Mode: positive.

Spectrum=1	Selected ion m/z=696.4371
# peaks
(87.0445, 7)[C4H7O2+] (89.0595, 51)[C4H9O2+ (*CCOCCO)] (131.0695, 7)[C6H11O3+]
(133.0858, 100)[C6H13O3+ (*CCOCCOCCO)] (134.0902, 9) (136.0741, 5)
(175.0959, 8)[C8H15O4+] (177.1127, 47)[C8H17O4+ (*CCOCCOCCOCCO)] (178.1160, 6)
(221.1398, 9) (245.1150, 7) (679.4117, 24)[C30H63O16+ (NH3 lost)]
(680.4124, 7) (696.4399, 17)[C30H66NO16+ precursor]
//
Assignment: Likely HO-PEG15-OH, OCCOCCOCCOCCOCCOCCOCCOCCOCCOCCOCCOCCOCCOCCOCCO (C30H62O16, [M+NH4]+). Elutes at 3.6 min.
Structure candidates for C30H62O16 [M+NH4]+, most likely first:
- HO-PEG15-OH, OCCOCCOCCOCCOCCOCCOCCOCCOCCOCCOCCOCCOCCOCCOCCO 0.74
- other 0.26

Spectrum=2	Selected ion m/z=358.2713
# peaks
(86.0966, 100)[C5H12N+] (87.1009, 5) (98.0953, 6)
(124.0759, 10)[C7H10NO+] (132.1002, 6) (133.0855, 5)
(163.0741, 6) (180.1016, 5)[C10H14NO2+] (183.1882, 4)
(199.1809, 42)[C11H23N2O+] (206.1183, 6) (227.1749, 5)[C12H23N2O2+]
(245.1858, 16)[C12H25N2O3+] (277.0973, 6)
//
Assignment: Likely formula C18H35N3O4 ([M+H]+, ion C18H36N3O4+). Elutes at 3.6 min.
Structure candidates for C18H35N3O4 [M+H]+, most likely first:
- Leu-leu-leu, CC(C)CC(N)C(=O)NC(CC(C)C)C(=O)NC(CC(C)C)C(=O)O 0.15
- Ile-Ile-Ile, CCC(C)C(N)C(=O)NC(C(=O)NC(C(=O)O)C(C)CC)C(C)CC 0.04
- other 0.81

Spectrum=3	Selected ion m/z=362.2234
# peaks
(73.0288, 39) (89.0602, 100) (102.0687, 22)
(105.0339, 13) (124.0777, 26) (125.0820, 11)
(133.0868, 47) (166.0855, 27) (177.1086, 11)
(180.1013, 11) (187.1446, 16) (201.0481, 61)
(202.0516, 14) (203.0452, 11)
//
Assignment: Low-mass fragments fit 89.0602 C4H9O2+, 73.0288 C3H5O2+. Often a marker: 89.0602 (polyethylene glycol unit); isomers are possible. No confident formula. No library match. Elutes at 3.7 min.

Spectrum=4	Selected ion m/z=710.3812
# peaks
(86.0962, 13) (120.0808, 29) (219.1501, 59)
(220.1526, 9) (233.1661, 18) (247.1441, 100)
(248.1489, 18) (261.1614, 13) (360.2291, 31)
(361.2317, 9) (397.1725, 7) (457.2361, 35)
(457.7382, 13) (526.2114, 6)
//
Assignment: Low-mass fragments fit 120.0808 C8H10N+, 86.0962 C5H12N+. Often a marker: 120.0808 (phenylalanine immonium); isomers are possible. No confident formula. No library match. Elutes at 3.8 min.

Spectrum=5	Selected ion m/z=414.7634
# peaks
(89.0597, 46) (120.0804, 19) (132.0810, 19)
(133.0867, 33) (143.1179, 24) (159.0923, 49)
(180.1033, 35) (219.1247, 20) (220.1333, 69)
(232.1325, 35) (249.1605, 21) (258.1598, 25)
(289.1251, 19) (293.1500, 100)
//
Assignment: Low-mass fragments fit 159.0923 C10H11N2+, 143.1179 C7H15N2O+, 133.0867 C6H13O3+, 132.0810 C9H10N+, 120.0804 C8H10N+, 89.0597 C4H9O2+. Often a marker: 159.0923 (tryptophan immonium), 133.0867 (polyethylene glycol unit), 120.0804 (phenylalanine immonium); isomers are possible. No confident formula. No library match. Elutes at 3.8 min.

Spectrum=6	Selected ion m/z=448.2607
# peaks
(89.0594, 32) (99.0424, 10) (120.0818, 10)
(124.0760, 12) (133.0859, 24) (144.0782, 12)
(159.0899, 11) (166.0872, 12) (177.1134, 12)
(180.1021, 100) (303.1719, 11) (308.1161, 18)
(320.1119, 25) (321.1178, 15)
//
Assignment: Low-mass fragments fit 133.0859 C6H13O3+, 124.0760 C7H10NO+, 89.0594 C4H9O2+. Often a marker: 133.0859 (polyethylene glycol unit), 89.0594 (polyethylene glycol unit); isomers are possible. No confident formula. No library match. Elutes at 3.8 min.

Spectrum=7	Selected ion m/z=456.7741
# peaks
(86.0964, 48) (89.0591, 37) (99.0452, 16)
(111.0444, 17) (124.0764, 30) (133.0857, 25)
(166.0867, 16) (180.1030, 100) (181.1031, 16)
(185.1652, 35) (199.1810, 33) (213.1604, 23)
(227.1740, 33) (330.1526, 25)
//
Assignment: Low-mass fragments fit 166.0867 C9H12NO2+, 124.0764 C7H10NO+, 111.0444 C6H7O2+, 89.0591 C4H9O2+, 86.0964 C5H12N+. Often a marker: 89.0591 (polyethylene glycol unit), 86.0964 (leucine or isoleucine immonium); isomers are possible. No confident formula. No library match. Elutes at 3.8 min.

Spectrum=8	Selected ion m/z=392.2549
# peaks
(86.0965, 32)[C5H12N+] (120.0812, 100)[C8H10N+] (121.0846, 6)
(124.0755, 7)[C7H10NO+] (166.0886, 5) (180.1031, 47)
(199.1799, 8)[C11H23N2O+] (201.0666, 8)[C11H9N2O2+] (233.1650, 22)[C14H21N2O+]
(234.1681, 8) (245.1871, 6)[C12H25N2O3+] (261.1583, 5)
(266.1055, 6) (271.1188, 17)
//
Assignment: Tentatively Leu-Ile-Phe, CCC(C)C(NC(=O)C(N)CC(C)C)C(=O)NC(Cc1ccccc1)C(=O)O or a related isomer (C21H33N3O4, [M+H]+). Elutes at 3.8 min.

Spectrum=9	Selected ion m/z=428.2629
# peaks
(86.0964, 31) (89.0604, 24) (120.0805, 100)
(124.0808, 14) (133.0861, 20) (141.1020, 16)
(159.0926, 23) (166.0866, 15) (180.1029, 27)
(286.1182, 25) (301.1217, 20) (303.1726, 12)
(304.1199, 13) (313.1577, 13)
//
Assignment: Low-mass fragments fit 133.0861 C6H13O3+, 120.0805 C8H10N+, 89.0604 C4H9O2+, 86.0964 C5H12N+. Often a marker: 133.0861 (polyethylene glycol unit), 120.0805 (phenylalanine immonium), 89.0604 (polyethylene glycol unit); isomers are possible. No confident formula. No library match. Elutes at 3.8 min.

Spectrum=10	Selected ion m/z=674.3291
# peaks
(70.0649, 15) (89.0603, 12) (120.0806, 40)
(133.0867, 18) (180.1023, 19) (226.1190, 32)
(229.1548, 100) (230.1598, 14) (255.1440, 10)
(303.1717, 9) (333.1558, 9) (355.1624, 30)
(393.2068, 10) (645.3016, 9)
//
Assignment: Low-mass fragments fit 133.0867 C6H13O3+, 120.0806 C8H10N+, 89.0603 C4H9O2+, 70.0649 C4H8N+. Often a marker: 133.0867 (polyethylene glycol unit), 120.0806 (phenylalanine immonium); isomers are possible. No confident formula. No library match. Elutes at 3.9 min.

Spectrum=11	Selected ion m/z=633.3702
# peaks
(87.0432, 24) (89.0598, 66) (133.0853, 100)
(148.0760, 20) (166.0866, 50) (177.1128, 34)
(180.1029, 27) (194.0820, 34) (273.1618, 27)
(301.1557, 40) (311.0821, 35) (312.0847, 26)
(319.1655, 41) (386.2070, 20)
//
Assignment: Low-mass fragments fit 89.0598 C4H9O2+. Often a marker: 89.0598 (polyethylene glycol unit); isomers are possible. No confident formula. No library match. Elutes at 3.9 min.

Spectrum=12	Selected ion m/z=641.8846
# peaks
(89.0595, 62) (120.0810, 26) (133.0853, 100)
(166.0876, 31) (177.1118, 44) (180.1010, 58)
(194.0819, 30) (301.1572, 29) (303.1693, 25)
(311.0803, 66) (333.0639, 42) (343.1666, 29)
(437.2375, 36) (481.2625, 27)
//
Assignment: Low-mass fragments fit 120.0810 C8H10N+, 89.0595 C4H9O2+. Often a marker: 120.0810 (phenylalanine immonium), 89.0595 (polyethylene glycol unit); isomers are possible. No confident formula. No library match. Elutes at 4.0 min.

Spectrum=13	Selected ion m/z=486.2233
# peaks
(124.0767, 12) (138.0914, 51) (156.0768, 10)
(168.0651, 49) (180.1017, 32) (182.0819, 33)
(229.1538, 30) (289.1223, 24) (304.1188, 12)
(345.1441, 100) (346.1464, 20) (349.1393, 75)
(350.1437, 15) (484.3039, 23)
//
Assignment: Low-mass fragments fit 156.0768 C6H10N3O2+, 138.0914 C8H12NO+. No confident formula. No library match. Elutes at 4.0 min.

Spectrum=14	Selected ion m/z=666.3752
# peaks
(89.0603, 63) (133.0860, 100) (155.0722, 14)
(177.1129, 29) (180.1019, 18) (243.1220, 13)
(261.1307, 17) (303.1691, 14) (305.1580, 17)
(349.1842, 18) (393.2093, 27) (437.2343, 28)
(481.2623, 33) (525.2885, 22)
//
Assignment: Low-mass fragments fit 133.0860 C6H13O3+, 89.0603 C4H9O2+. Often a marker: 133.0860 (polyethylene glycol unit), 89.0603 (polyethylene glycol unit); isomers are possible. No confident formula. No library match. Elutes at 4.0 min.

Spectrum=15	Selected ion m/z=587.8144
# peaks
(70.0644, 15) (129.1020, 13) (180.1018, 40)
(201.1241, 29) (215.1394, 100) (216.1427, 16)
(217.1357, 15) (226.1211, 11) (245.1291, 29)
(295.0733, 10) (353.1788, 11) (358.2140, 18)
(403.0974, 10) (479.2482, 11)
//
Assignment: No confident formula. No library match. Elutes at 4.0 min.

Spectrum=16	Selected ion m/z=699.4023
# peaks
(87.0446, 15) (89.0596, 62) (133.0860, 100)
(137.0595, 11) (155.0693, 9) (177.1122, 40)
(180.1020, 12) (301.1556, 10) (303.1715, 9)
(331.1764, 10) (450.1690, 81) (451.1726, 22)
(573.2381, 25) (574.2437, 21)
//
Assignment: Low-mass fragments fit 133.0860 C6H13O3+, 89.0596 C4H9O2+, 87.0446 C4H7O2+. Often a marker: 133.0860 (polyethylene glycol unit), 89.0596 (polyethylene glycol unit); isomers are possible. No confident formula. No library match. Elutes at 4.0 min.

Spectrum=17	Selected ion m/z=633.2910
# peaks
(180.1029, 4)[C10H14NO2+] (345.1418, 4) (376.1664, 4)
(436.1874, 10)[C24H26N3O5+] (450.2037, 25)[C25H28N3O5+] (451.2062, 9)
(465.2261, 28) (466.2287, 7) (491.2069, 8)[C29H31O7+]
(508.2075, 100)[C27H30N3O7+] (509.2144, 99)[C27H31N3O7+•] (510.2200, 34)
(511.2262, 8) (633.2930, 35)[C34H41N4O8+ precursor]
//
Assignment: Ion formula probably C34H41N4O8+. Elutes at 4.1 min.

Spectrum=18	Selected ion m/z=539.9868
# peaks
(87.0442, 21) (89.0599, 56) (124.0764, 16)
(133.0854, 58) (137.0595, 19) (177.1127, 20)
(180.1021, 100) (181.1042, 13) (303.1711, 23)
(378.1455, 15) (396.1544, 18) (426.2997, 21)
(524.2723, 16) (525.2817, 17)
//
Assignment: Low-mass fragments fit 124.0764 C7H10NO+, 89.0599 C4H9O2+, 87.0442 C4H7O2+. Often a marker: 89.0599 (polyethylene glycol unit); isomers are possible. No confident formula. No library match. Elutes at 4.2 min.

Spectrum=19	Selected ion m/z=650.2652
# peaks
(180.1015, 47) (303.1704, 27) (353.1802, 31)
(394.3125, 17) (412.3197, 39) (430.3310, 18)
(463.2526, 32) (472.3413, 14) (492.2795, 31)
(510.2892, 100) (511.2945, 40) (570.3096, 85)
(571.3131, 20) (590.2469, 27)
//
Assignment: Neutral losses: SO3 to 570.3096. No confident formula. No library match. Elutes at 4.2 min.

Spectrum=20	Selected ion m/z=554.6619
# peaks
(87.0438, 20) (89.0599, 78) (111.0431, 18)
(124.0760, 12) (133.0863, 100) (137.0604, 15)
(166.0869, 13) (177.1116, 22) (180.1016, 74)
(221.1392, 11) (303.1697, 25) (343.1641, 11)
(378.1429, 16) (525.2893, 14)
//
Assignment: Low-mass fragments fit 166.0869 C9H12NO2+, 137.0604 C8H9O2+, 133.0863 C6H13O3+, 124.0760 C7H10NO+, 89.0599 C4H9O2+, 87.0438 C4H7O2+. Often a marker: 133.0863 (polyethylene glycol unit), 89.0599 (polyethylene glycol unit); isomers are possible. No confident formula. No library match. Elutes at 4.2 min.

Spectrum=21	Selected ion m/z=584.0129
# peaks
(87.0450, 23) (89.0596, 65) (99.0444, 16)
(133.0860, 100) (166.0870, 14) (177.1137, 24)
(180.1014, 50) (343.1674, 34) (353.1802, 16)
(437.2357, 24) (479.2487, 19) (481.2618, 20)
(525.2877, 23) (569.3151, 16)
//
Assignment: Low-mass fragments fit 166.0870 C9H12NO2+, 133.0860 C6H13O3+, 99.0444 C5H7O2+, 89.0596 C4H9O2+. Often a marker: 133.0860 (polyethylene glycol unit), 89.0596 (polyethylene glycol unit); isomers are possible. No confident formula. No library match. Elutes at 4.2 min.

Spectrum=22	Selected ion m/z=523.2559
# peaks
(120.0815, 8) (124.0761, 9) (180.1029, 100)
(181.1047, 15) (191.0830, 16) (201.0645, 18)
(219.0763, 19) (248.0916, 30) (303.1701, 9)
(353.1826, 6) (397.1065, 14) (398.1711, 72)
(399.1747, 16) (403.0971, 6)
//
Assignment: Low-mass fragments fit 124.0761 C7H10NO+, 120.0815 C8H10N+. No confident formula. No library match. Elutes at 4.2 min.

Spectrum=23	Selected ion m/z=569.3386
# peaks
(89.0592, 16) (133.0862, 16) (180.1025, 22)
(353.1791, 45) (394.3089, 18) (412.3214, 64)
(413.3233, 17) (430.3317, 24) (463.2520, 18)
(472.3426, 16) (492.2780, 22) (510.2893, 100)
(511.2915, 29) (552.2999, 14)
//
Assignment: Low-mass fragments fit 133.0862 C6H13O3+, 89.0592 C4H9O2+. Often a marker: 133.0862 (polyethylene glycol unit), 89.0592 (polyethylene glycol unit); isomers are possible. No confident formula. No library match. Elutes at 4.3 min.

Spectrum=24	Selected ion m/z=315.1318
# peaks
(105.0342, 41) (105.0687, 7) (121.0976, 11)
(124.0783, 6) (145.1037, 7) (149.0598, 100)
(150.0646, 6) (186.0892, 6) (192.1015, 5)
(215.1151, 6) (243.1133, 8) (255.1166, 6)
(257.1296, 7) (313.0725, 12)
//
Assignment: Low-mass fragments fit 121.0976 C4H13N2O2+. No confident formula. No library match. Elutes at 4.4 min.

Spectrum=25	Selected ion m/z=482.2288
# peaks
(124.0765, 5)[C7H10NO+] (152.0702, 5)[C8H10NO2+] (166.0855, 5)[C9H12NO2+]
(180.1022, 7)[C10H14NO2+] (271.1445, 12)[C16H19N2O2+] (299.1393, 15)[C17H19N2O3+]
(330.1584, 13)[C18H22N2O4+•] (331.1660, 28)[C18H23N2O4+] (332.1685, 5)
(357.1451, 5)[C19H21N2O5+] (358.1530, 49)[C19H22N2O5+•] (359.1605, 100)[C19H23N2O5+]
(360.1633, 19) (482.2335, 5)[C26H32N3O6+ precursor]
//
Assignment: Likely formula C26H31N3O6 ([M+H]+, ion C26H32N3O6+). Elutes at 4.5 min.

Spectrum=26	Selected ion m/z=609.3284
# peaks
(124.0755, 7)[C7H10NO+] (164.0711, 3) (180.1022, 100)[C10H14NO2+]
(181.1053, 12) (182.0819, 6)[C9H12NO3+] (287.1413, 4)
(301.1558, 18)[C17H21N2O3+] (302.1590, 3) (303.1714, 42)[C17H23N2O3+]
(304.1749, 8) (317.1495, 4) (484.2451, 9)[C26H34N3O6+]
(485.2480, 3)
//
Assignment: Likely formula C33H44N4O7 ([M+H]+, ion C33H45N4O7+). Elutes at 4.5 min.
Structure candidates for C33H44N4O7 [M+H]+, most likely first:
- CCC1=C(C)C(Cc2[nH]c(Cc3[nH]c(CC4NC(=O)C(C)=C4CCO)c(C)c3CCC(=O)O)c(CCC(=O)O)c2C)NC1=O 0.30
- CC=C1C(=O)NC(Cc2[nH]c(Cc3[nH]c(=CC4NC(=O)C(C)C4CC)c(=CO)c3CCC(=O)O)c(CCC(=O)O)c2C)C1C 0.04
- CCC1C(=O)NC(Cc2[nH]c(Cc3[nH]c(C=C4NC(=O)C(C)C4CC)c(C)c3CCC(=O)O)c(CCC(=O)O)c2C)C1=CO 0.04
- other 0.62

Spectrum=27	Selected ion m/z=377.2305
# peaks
(95.0864, 7)[C7H11+] (124.0770, 8) (139.0380, 6)
(149.0583, 5)[C7H10NaO2+] (161.1333, 6)[C12H17+] (165.0979, 5)
(166.0831, 11) (180.1013, 7) (213.1665, 6)
(261.1841, 33)[C17H25O2+] (343.1611, 8) (359.2172, 10)
(360.2246, 7) (377.2309, 100)[C20H34NaO5+ precursor]
//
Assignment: Likely formula C20H34O5 ([M+Na]+, ion C20H34NaO5+). Elutes at 4.5 min.
Structure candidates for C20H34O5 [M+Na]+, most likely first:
- dinoprost, CCCCCC(O)C=CC1C(O)CC(O)C1CC=CCCCC(=O)O 0.23
- 6-beta-Prostaglandin I1, CCCCCC(O)C=CC1C(O)CC2OC(CCCCC(=O)O)CC21 0.05
- PGD1, CCCCCC(O)C=CC1C(=O)CC(O)C1CCCCCCC(=O)O 0.03
- other 0.69

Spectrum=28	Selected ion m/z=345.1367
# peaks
(81.0692, 3) (93.0702, 4) (95.0852, 5)[C7H11+]
(107.0857, 5)[C8H11+] (119.0851, 4) (121.1012, 5)[C9H13+]
(165.0699, 16)[C13H9+] (166.0788, 39) (167.0812, 4)
(201.0468, 100)[C13H10Cl+ (*C(c1ccccc1)c1ccc(Cl)cc1)] (202.0513, 12) (203.0443, 28)
(275.2006, 7) (293.2129, 13)
//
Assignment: Likely De(carboxymethoxy) cetirizine acetic acid, O=C(O)CN1CCN(C(c2ccccc2)c2ccc(Cl)cc2)CC1 (C19H21ClN2O2, [M+H]+). Elutes at 4.6 min.
Structure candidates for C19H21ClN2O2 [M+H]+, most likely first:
- De(carboxymethoxy) cetirizine acetic acid, O=C(O)CN1CCN(C(c2ccccc2)c2ccc(Cl)cc2)CC1 0.74
- other 0.26

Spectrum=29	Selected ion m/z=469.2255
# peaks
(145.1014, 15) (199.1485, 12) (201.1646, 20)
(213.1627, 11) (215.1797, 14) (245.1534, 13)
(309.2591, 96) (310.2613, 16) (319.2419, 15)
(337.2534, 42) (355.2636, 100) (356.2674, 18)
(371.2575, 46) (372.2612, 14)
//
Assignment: Low-mass fragments fit 145.1014 C11H13+. No confident formula. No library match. Elutes at 4.9 min.

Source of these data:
Source: Homo sapiens
Acquired on: maXis
Preparation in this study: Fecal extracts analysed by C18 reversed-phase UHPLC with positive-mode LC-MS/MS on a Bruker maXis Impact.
Study design: Human fecal samples were collected at baseline and after ketone supplementation added to a ketogenic diet. The untargeted metabolomics design compares the same participants before and after supplementation.
Sample: time: post supplementation; method: C18 RP-UHPLC, positive mode, Bruker maXis Impact; material: feces; treatment: ketone supplementation with ketogenic diet
Title: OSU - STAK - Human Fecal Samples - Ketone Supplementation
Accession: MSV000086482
